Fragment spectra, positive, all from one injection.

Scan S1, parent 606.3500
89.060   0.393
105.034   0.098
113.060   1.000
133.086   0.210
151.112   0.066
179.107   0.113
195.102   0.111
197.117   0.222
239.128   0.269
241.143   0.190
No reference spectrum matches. No formula scored well. By mass alone: 113.060 C6H9O2+, 89.060 C4H9O2+. Possible markers: 89.060 (polyethylene glycol unit). tR 872 s.

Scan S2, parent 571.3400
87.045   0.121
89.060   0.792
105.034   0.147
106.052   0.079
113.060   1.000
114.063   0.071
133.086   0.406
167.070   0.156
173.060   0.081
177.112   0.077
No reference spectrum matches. No formula scored well. By mass alone: 113.060 C6H9O2+, 89.060 C4H9O2+, 87.045 C4H7O2+. Possible markers: 89.060 (polyethylene glycol unit). tR 807 s.

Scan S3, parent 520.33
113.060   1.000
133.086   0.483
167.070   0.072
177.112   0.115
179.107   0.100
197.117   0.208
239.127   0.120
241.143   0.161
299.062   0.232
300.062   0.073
Reads as siloxane background ion. A better scan would help confirm this. (p = 0.93). tR 861 s.

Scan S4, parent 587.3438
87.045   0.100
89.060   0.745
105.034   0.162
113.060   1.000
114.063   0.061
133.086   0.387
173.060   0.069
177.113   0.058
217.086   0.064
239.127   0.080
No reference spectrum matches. No formula scored well. By mass alone: 113.060 C6H9O2+, 89.060 C4H9O2+, 87.045 C4H7O2+. Possible markers: 89.060 (polyethylene glycol unit). tR 827 s.

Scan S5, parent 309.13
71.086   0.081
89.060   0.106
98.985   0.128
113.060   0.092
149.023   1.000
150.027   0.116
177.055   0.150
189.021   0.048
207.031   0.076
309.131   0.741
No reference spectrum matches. No formula scored well. By mass alone: 113.060 C6H9O2+, 89.060 C4H9O2+, 71.086 C5H11+. tR 876 s.

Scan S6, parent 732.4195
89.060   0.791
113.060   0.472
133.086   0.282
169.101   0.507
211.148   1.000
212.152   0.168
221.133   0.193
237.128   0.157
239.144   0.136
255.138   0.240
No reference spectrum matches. No formula scored well. By mass alone: 113.060 C6H9O2+, 89.060 C4H9O2+. Possible markers: 89.060 (polyethylene glycol unit). tR 852 s.

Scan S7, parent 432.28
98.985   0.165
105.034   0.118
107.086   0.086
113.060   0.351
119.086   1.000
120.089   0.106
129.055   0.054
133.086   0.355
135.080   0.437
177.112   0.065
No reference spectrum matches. No formula scored well. By mass alone: 119.086 C9H11+, 113.060 C6H9O2+, 107.086 C8H11+. tR 864 s.

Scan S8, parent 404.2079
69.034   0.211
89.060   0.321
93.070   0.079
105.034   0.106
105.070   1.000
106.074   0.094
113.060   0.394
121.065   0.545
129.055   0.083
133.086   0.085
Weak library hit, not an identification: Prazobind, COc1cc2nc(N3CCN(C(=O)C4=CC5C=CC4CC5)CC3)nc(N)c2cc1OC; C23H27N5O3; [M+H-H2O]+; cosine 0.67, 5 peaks. No formula scored well. By mass alone: 121.065 C8H9O+, 113.060 C6H9O2+, 105.070 C8H9+, 93.070 C7H9+, 89.060 C4H9O2+, 69.034 C4H5O+. Possible markers: 89.060 (polyethylene glycol unit). tR 819 s.

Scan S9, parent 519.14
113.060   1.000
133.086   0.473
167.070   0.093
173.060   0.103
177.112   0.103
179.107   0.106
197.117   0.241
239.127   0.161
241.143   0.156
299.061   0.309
Reads as metal adduct ion. A better scan would help confirm this. (p = 0.78). tR 861 s.

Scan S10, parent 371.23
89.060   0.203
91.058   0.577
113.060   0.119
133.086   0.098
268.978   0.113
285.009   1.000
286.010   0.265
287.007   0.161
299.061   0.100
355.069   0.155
Reads as siloxane background ion. (p = 0.95). tR 863 s.

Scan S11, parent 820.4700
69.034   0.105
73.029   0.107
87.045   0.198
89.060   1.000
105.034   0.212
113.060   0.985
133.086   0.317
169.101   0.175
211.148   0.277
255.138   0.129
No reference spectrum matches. No formula scored well. By mass alone: 113.060 C6H9O2+, 89.060 C4H9O2+, 87.045 C4H7O2+, 73.029 C3H5O2+, 69.034 C4H5O+. Possible markers: 89.060 (polyethylene glycol unit). tR 849 s.

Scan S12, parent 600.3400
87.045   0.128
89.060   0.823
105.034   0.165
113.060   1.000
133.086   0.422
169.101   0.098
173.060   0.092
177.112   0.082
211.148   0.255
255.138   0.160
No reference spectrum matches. No formula scored well. By mass alone: 113.060 C6H9O2+, 89.060 C4H9O2+, 87.045 C4H7O2+. Possible markers: 89.060 (polyethylene glycol unit). tR 838 s.

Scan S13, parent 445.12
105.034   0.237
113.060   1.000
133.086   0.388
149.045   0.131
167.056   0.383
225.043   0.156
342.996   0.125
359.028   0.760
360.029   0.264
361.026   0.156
Reads as siloxane background ion. (p = 0.95). tR 833 s.

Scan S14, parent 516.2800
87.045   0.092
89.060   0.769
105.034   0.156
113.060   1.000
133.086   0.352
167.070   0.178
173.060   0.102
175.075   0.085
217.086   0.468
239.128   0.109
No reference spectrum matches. No formula scored well. By mass alone: 113.060 C6H9O2+, 89.060 C4H9O2+, 87.045 C4H7O2+. Possible markers: 89.060 (polyethylene glycol unit). tR 828 s.

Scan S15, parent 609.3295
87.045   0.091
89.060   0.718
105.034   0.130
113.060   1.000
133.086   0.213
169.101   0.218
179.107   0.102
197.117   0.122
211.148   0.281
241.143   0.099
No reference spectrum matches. No formula scored well. By mass alone: 113.060 C6H9O2+, 89.060 C4H9O2+, 87.045 C4H7O2+. Possible markers: 89.060 (polyethylene glycol unit). tR 855 s.

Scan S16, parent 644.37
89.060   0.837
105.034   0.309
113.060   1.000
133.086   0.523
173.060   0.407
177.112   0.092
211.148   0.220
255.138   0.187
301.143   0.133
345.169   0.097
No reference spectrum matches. No formula scored well. By mass alone: 113.060 C6H9O2+, 89.060 C4H9O2+. Possible markers: 89.060 (polyethylene glycol unit). tR 813 s.

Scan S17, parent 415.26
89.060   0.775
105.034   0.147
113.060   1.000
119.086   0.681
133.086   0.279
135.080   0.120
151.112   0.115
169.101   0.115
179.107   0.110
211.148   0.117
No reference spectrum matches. No formula scored well. By mass alone: 119.086 C9H11+, 113.060 C6H9O2+, 89.060 C4H9O2+. Possible markers: 89.060 (polyethylene glycol unit). tR 863 s.

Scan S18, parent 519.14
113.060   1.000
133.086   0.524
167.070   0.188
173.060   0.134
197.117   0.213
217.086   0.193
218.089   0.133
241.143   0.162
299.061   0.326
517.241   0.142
Reads as siloxane background ion. A better scan would help confirm this. (p = 0.93). tR 834 s.

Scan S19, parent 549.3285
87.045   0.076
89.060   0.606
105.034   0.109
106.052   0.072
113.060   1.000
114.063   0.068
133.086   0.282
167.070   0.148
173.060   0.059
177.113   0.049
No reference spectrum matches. No formula scored well. By mass alone: 113.060 C6H9O2+, 89.060 C4H9O2+, 87.045 C4H7O2+. Possible markers: 89.060 (polyethylene glycol unit). tR 808 s.

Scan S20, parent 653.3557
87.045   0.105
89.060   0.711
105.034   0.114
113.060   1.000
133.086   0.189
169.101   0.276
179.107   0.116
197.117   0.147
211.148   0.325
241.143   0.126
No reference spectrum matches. No formula scored well. By mass alone: 113.060 C6H9O2+, 89.060 C4H9O2+, 87.045 C4H7O2+. Possible markers: 89.060 (polyethylene glycol unit). tR 855 s.

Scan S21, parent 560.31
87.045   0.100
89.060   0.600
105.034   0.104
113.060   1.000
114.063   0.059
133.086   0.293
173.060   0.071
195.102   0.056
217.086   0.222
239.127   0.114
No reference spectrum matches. No formula scored well. By mass alone: 113.060 C6H9O2+, 89.060 C4H9O2+, 87.045 C4H7O2+. Possible markers: 89.060 (polyethylene glycol unit). tR 850 s.

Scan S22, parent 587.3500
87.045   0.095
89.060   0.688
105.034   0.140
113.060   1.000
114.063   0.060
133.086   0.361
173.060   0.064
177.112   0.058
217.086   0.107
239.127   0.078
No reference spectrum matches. No formula scored well. By mass alone: 113.060 C6H9O2+, 89.060 C4H9O2+, 87.045 C4H7O2+. Possible markers: 89.060 (polyethylene glycol unit). tR 850 s.

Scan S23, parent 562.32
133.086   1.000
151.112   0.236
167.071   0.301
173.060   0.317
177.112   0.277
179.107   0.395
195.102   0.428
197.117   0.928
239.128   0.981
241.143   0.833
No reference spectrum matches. No formula scored well. tR 872 s.

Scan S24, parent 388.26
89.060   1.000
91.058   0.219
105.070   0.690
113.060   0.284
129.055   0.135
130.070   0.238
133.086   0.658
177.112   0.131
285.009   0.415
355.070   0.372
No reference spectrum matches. No formula scored well. By mass alone: 113.060 C6H9O2+, 105.070 C8H9+, 89.060 C4H9O2+. Possible markers: 89.060 (polyethylene glycol unit). tR 833 s.

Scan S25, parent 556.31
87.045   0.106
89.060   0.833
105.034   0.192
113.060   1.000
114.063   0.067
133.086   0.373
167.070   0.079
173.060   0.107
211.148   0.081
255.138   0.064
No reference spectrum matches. No formula scored well. By mass alone: 113.060 C6H9O2+, 89.060 C4H9O2+, 87.045 C4H7O2+. Possible markers: 89.060 (polyethylene glycol unit). tR 821 s.

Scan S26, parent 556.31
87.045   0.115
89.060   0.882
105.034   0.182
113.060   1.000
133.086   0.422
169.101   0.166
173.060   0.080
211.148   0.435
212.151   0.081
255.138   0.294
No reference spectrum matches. No formula scored well. By mass alone: 113.060 C6H9O2+, 89.060 C4H9O2+, 87.045 C4H7O2+. Possible markers: 89.060 (polyethylene glycol unit). tR 843 s.

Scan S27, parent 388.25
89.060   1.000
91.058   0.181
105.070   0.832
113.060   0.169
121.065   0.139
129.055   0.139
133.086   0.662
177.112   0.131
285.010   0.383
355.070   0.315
Likely magnesium adduct ion: MgC14H37N4O5Na+. (p = 0.85). tR 855 s.

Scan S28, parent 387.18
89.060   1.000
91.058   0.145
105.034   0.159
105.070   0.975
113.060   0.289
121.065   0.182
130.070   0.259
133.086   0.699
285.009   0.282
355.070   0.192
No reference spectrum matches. No formula scored well. By mass alone: 121.065 C8H9O+, 113.060 C6H9O2+, 105.070 C8H9+, 89.060 C4H9O2+. Possible markers: 89.060 (polyethylene glycol unit). tR 844 s.

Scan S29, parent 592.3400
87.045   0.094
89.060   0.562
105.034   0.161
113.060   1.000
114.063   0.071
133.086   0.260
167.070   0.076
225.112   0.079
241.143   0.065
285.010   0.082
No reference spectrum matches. No formula scored well. By mass alone: 113.060 C6H9O2+, 89.060 C4H9O2+, 87.045 C4H7O2+. Possible markers: 89.060 (polyethylene glycol unit). tR 808 s.

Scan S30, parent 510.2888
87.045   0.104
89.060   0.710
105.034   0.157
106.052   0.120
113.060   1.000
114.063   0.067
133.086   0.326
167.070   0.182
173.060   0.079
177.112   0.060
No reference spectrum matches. No formula scored well. By mass alone: 113.060 C6H9O2+, 89.060 C4H9O2+, 87.045 C4H7O2+. Possible markers: 89.060 (polyethylene glycol unit). tR 810 s.

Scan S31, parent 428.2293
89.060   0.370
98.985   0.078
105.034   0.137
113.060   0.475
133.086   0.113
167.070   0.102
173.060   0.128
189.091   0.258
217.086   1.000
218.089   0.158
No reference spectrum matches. No formula scored well. By mass alone: 113.060 C6H9O2+, 89.060 C4H9O2+. Possible markers: 89.060 (polyethylene glycol unit). tR 828 s.

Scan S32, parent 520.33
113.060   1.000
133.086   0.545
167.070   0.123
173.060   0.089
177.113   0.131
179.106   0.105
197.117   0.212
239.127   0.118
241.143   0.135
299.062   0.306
Reads as siloxane background ion. A better scan would help confirm this. (p = 0.93). tR 839 s.

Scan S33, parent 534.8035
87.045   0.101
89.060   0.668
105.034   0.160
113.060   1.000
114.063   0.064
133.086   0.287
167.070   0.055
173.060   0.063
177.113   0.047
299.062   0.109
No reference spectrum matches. No formula scored well. By mass alone: 113.060 C6H9O2+, 89.060 C4H9O2+, 87.045 C4H7O2+. Possible markers: 89.060 (polyethylene glycol unit). tR 852 s.

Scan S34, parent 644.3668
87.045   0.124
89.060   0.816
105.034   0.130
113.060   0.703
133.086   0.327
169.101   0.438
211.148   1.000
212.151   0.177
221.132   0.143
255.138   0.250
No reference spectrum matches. No formula scored well. By mass alone: 113.060 C6H9O2+, 89.060 C4H9O2+, 87.045 C4H7O2+. Possible markers: 89.060 (polyethylene glycol unit). tR 856 s.

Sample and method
Species: Theonella swinhoei
Acquired on: Q Exactive
Preparation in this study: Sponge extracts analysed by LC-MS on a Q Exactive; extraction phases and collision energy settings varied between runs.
Study: Theonella swinhoei (white chemotype)
